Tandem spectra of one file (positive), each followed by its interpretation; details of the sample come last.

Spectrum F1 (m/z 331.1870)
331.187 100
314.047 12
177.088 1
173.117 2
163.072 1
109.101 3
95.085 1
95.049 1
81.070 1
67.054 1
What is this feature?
Best ion formula, uncertain: C18H28NaO4+. A better scan would help confirm this. It comes off at 4.7 min.

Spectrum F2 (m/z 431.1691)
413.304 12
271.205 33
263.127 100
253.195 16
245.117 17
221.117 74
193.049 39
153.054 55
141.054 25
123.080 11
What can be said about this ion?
Best ion formula, uncertain: C23H27O8+. It comes off at 4.7 min.
Fragment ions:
- 263.127 C15H19O4+
- 253.195 C19H25+
- 245.117 C15H17O3+
- 221.117 C13H17O3+
- 193.049 C10H9O4+
- 153.054 C8H9O3+
- 141.054 C7H9O3+
- 123.080 C8H11O+

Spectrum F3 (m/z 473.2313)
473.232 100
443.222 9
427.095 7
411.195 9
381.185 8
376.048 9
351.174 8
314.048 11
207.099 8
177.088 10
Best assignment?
Losses from the precursor: CH2O to 443.222. No confident formula. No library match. It comes off at 4.7 min.

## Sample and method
Species: Alternaria
Mass spectrometer: Q Exactive
Preparation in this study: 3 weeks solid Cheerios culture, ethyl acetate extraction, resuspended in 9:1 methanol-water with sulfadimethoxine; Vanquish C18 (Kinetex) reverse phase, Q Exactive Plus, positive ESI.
Sample: method: C18 reverse phase, positive ESI, Q Exactive; time: 3 weeks; material: fungal culture extract; extract: ethyl acetate
Title: Chemical and Genetic Fungal Diversity
Tags: LCMS, ALTERNARIA
Repository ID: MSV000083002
